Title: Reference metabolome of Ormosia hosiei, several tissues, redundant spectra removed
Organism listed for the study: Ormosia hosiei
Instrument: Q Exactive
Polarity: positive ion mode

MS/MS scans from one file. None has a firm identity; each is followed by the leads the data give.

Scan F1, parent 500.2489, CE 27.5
Strong [> 15 %] at m/z 500.2490 [C24H38NO10+ (precursor)]	290.1599 [C13H24NO6+]	84.0814 [C5H10N+]	101.0601 [C5H9O2+]	128.1072 [C7H14NO+]	146.1176 [C7H16NO2+]	161.0599 [C10H9O2+]	85.0290 [C4H5O2+]	55.0551 [C4H7+]	193.0858 [C11H13O3+]	133.0647 [C9H9O+]	105.0703 [C8H9+].
Weak [≤ 15 %] at m/z 127.0391 [C6H7O3+]	69.0343 [C4H5O+]	72.0815 [C4H10N+]	97.0288 [C5H5O2+]	147.0438 [C9H7O2+]	83.0497 [C5H7O+]	70.0660 [C4H8N+]	81.0341 [C5H5O+]	272.1490 [C13H22NO5+]	138.0546 [C7H8NO2+]	58.0660 [C3H8N+]	99.0447 [C5H7O2+]	153.1275 [C10H17O+]	86.0605 [C4H8NO+]	109.0288 [C6H5O2+]	207.0646 [C11H11O4+]	308.1713 [C13H26NO7+]	175.0394 [C10H7O3+]	146.0927	87.0446 [C4H7O2+]	85.0654 [C5H9O+]	71.0499 [C4H7O+]	91.0548 [C7H7+]	98.0968 [C6H12N+].
Annotation: C24H38NO10+; most likely C24H37NO10 as [M+H]+. No structure assigned. Estimated probability 0.89.
Possible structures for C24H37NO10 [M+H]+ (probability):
- 15% COc1cc(C=CCO)cc(OC)c1OC1OC(COC(=O)CCCCN(C)C)C(O)C(O)C1O (in silico)
- 85% none of these

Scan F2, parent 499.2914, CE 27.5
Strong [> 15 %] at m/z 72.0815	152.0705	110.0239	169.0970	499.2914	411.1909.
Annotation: Fragments with one fitting formula: 169.0970 C8H13N2O2+, 152.0705 C8H10NO2+, 110.0239 C5H4NO2+.

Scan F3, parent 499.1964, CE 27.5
Strong [> 15 %] at m/z 123.0442 [C7H7O2+]	147.0440 [C9H7O2+]	499.1992 [C27H31O9+ (precursor)]	337.1455	227.1068 [C15H15O2+]	215.1066 [C14H15O2+]	203.1067 [C13H15O2+]	81.0705 [C6H9+]	191.1067 [C12H15O2+]	85.0290 [C4H5O2+]	337.1051	161.0961 [C11H13O+]	95.0860 [C7H11+].
Weak [≤ 15 %] at m/z 69.0343 [C4H5O+]	93.0705 [C7H9+]	97.0290 [C5H5O2+]	91.0547 [C7H7+]	67.0550 [C5H7+]	143.0856 [C11H11+]	105.0704 [C8H9+]	127.0394 [C6H7O3+]	69.0708 [C5H9+]	107.0859 [C8H11+]	109.1016 [C8H13+]	212.0830 [C14H12O2+•]	175.1120 [C12H15O+]	167.0711 [C9H11O3+]	337.0717 [C19H13O6+]	189.0909 [C12H13O2+]	187.1116 [C13H15O+]	188.0829	121.1012 [C9H13+]	81.0342 [C5H5O+]	95.0496 [C6H7O+]	172.0886	137.0598 [C8H9O2+].
Annotation: Tentative composition C27H31O9+. Estimated probability 0.59.

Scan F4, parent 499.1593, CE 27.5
Strong [> 15 %] at m/z 337.1065 [C20H17O5+]	499.1604 [C26H27O10+ (precursor)]	297.0755 [C17H13O5+]	267.0651 [C16H11O4+].
Weak [≤ 15 %] at m/z 153.0182 [C7H5O4+]	337.0703 [C19H13O6+]	311.0542 [C17H11O6+].
Annotation: C26H27O10+; most likely C26H26O10 as [M+H]+. No structure assigned. Estimated probability 0.79.

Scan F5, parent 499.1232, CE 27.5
Strong [> 15 %] at m/z 337.0701 [C19H13O6+]	499.1185 [C25H23O11+ (precursor)].
Weak [≤ 15 %] at m/z 337.1062 [C20H17O5+]	203.0337 [C11H7O4+].
Annotation: C25H23O11+; most likely C25H22O11 as [M+H]+. No structure assigned. Estimated probability 0.76.

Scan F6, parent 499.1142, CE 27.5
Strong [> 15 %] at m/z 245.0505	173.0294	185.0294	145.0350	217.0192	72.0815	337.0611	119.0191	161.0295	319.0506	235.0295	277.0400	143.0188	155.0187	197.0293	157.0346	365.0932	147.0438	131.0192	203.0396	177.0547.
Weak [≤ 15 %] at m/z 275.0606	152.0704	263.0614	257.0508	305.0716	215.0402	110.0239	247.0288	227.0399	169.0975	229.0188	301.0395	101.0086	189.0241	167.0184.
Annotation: Formula candidates: C22H24N2NaO8S+ (score 0.18, explains 89%). Mass differences fit C6H10O5 to 337.0611, C6H12O6 to 319.0506. Fragments with one fitting formula: 169.0975 C8H13N2O2+, 152.0704 C8H10NO2+, 110.0239 C5H4NO2+.

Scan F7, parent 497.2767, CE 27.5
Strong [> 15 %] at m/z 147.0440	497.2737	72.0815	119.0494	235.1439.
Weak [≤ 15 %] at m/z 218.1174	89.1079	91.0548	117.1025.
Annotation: Fragments with one fitting formula: 91.0548 C7H7+, 89.1079 C4H13N2+.

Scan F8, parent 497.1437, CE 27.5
Strong [> 15 %] at m/z 335.0911 [C20H15O5+]	497.1438 [C26H25O10+ (precursor)]	307.0962 [C19H15O4+].
Weak [≤ 15 %] at m/z 167.0704 [C9H11O3+]	85.0290 [C4H5O2+]	81.0705 [C6H9+]	69.0342 [C4H5O+]	292.0730	95.0860 [C7H11+]	93.0703 [C7H9+]	251.1064 [C17H15O2+]	97.0289 [C5H5O2+]	185.0598 [C12H9O2+]	320.0681	279.1011 [C18H15O3+]	67.0550 [C5H7+]	109.1015 [C8H13+]	317.0804 [C20H13O4+]	105.0703 [C8H9+]	107.0859 [C8H11+]	69.0706 [C5H9+]	273.0392 [C14H9O6+].
Annotation: C26H25O10+; most likely C26H24O10 as [M+H]+. No structure assigned. Estimated probability 0.81.
Possible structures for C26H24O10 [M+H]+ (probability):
- 38% COc1ccc(-c2oc3cc(O)ccc3c(=O)c2OC2OC(CO)C(O)C(O)C2O)c2ccccc12
- 5% C=Cc1cc(OC)c2c(c1)c(=O)oc1c3cccc(O)c3c(OC3OC(CO)C(O)C(O)C3O)cc12
- 57% none of these

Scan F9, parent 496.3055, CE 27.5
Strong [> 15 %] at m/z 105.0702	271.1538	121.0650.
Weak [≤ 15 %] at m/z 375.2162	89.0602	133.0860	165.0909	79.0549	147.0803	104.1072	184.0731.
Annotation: Formula candidates: C30H42NO5+ (score 0.85, explains 95%). Assuming C30H42NO5+: fragments: 375.2162 C22H31O5+, 271.1538 C14H23O5+, 165.0909 C10H13O2+, 147.0803 C10H11O+, 121.0650 C8H9O+, 105.0702 C8H9+, 104.1072 C5H14NO+, 79.0549 C6H7+.

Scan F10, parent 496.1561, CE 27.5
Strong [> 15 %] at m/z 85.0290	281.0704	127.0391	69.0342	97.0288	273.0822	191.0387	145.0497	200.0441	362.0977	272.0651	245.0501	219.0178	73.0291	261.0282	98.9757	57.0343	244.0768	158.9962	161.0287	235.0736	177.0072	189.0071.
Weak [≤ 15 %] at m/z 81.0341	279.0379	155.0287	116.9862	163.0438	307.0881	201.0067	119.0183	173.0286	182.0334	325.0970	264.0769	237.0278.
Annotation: Fragments with one fitting formula: 145.0497 C6H9O4+, 127.0391 C6H7O3+, 97.0288 C5H5O2+, 85.0290 C4H5O2+, 81.0341 C5H5O+, 73.0291 C3H5O2+.

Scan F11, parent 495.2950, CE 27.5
Strong [> 15 %] at m/z 495.2938 [C27H43O8+ (precursor)]	211.1326 [C12H19O3+]	81.0341 [C5H5O+]	193.1223 [C12H17O2+]	81.0705 [C6H9+]	91.0547 [C7H7+]	67.0550 [C5H7+]	85.0290 [C4H5O2+]	79.0549 [C6H7+]	105.0702 [C8H9+]	95.0496 [C6H7O+]	93.0703 [C7H9+]	95.0860 [C7H11+]	119.0857 [C9H11+]	83.0861 [C6H11+]	55.0550 [C4H7+]	107.0858 [C8H11+]	83.0497 [C5H7O+]	133.1012 [C10H13+]	147.1168 [C11H15+]	121.1014 [C9H13+]	167.0706 [C9H11O3+]	175.1117 [C12H15O+]	69.0707 [C5H9+]	157.1011 [C12H13+]	129.0700 [C10H9+]	57.0344 [C3H5O+]	109.1014 [C8H13+].
Weak [≤ 15 %] at m/z 127.0390 [C6H7O3+]	107.0496 [C7H7O+]	131.0855 [C10H11+]	111.0808 [C7H11O+]	267.1592 [C15H23O4+]	477.2840 [C27H41O7+]	325.0699	123.1168 [C9H15+].
Annotation: Tentative composition C27H43O8+. Estimated probability 0.83.

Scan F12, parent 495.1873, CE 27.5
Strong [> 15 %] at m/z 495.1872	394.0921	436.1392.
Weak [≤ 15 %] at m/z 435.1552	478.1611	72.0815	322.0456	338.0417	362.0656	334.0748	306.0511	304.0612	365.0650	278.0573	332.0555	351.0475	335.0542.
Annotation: Formula candidates: C25H27N4O7+ (score 0.74, explains 90%). Assuming C25H27N4O7+: peaks explained: 478.1611 C25H24N3O7+, 436.1392 C24H22NO7+, 435.1552 C24H23N2O6+, 394.0921 C21H16NO7+, 365.0650 C20H13O7+, 362.0656 C20H12NO6+, 332.0555 C19H10NO5+, 304.0612 C18H10NO4+, 72.0815 C4H10N+. Mass differences fit NH3 to 478.1611.

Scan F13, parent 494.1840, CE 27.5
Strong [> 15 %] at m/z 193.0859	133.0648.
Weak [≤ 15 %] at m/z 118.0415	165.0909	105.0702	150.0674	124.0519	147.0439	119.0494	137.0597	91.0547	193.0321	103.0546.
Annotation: Formula candidates: C24H32NO8S+ (score 0.70, explains 97%). Assuming C24H32NO8S+: peaks explained: 193.0859 C11H13O3+, 193.0321 C10H9O2S+, 165.0909 C10H13O2+, 147.0439 C9H7O2+, 137.0597 C8H9O2+, 133.0648 C9H9O+, 119.0494 C8H7O+, 105.0702 C8H9+, 103.0546 C8H7+, 91.0547 C7H7+.

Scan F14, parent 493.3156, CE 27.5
Strong [> 15 %] at m/z 493.3159 [C28H45O7+ (precursor)]	69.0706 [C5H9+]	195.0652 [C10H11O4+].
Weak [≤ 15 %] at m/z 81.0705 [C6H9+]	475.3060 [C28H43O6+]	223.0963 [C12H15O4+]	209.0807 [C11H13O4+]	181.0494 [C9H9O4+]	237.1118 [C13H17O4+]	305.1740 [C18H25O4+]	55.0551 [C4H7+]	109.1015 [C8H13+]	95.0860 [C7H11+]	67.0550 [C5H7+]	249.1120 [C14H17O4+]	319.1895 [C19H27O4+]	93.0704 [C7H9+]	307.1898 [C18H27O4+]	99.0081 [C4H3O3+]	183.0653 [C9H11O4+]	189.0908 [C12H13O2+]	107.0858 [C8H11+]	291.1584 [C17H23O4+]	79.0549 [C6H7+]	99.0444 [C5H7O2+]	221.0805 [C12H13O4+]	123.1171 [C9H15+]	105.0702 [C8H9+]	83.0862 [C6H11+]	91.0546 [C7H7+]	121.1012 [C9H13+]	175.0751 [C11H11O2+]	333.1694 [C19H25O5+]	119.0855 [C9H11+]	251.1269	153.0547 [C8H9O3+].
Annotation: Tentative composition C28H45O7+. Estimated probability 0.76.

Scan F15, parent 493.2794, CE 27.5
Strong [> 15 %] at m/z 493.2771 [C27H41O8+ (precursor)]	81.0341 [C5H5O+]	81.0705 [C6H9+]	211.1327 [C12H19O3+]	93.0704 [C7H9+]	193.1222 [C12H17O2+]	79.0549 [C6H7+]	91.0547 [C7H7+]	67.0550 [C5H7+]	105.0703 [C8H9+]	95.0497 [C6H7O+]	163.1118 [C11H15O+]	55.0551 [C4H7+]	119.0857 [C9H11+]	83.0861 [C6H11+]	83.0497 [C5H7O+]	167.0703 [C9H11O3+]	85.0290 [C4H5O2+]	95.0861 [C7H11+]	107.0858 [C8H11+]	121.1014 [C9H13+]	145.1010 [C11H13+]	135.1169 [C10H15+]	107.0496 [C7H7O+].
Weak [≤ 15 %] at m/z 131.0857 [C10H11+]	147.1167 [C11H15+]	109.1015 [C8H13+]	69.0706 [C5H9+]	57.0343 [C3H5O+]	133.1014 [C10H13+]	175.1115 [C12H15O+]	109.0651 [C7H9O+]	111.0442 [C6H7O2+]	55.0187 [C3H3O+]	111.0807 [C7H11O+]	117.0704 [C9H9+].
Annotation: Tentative composition C27H41O8+. Estimated probability 0.81.
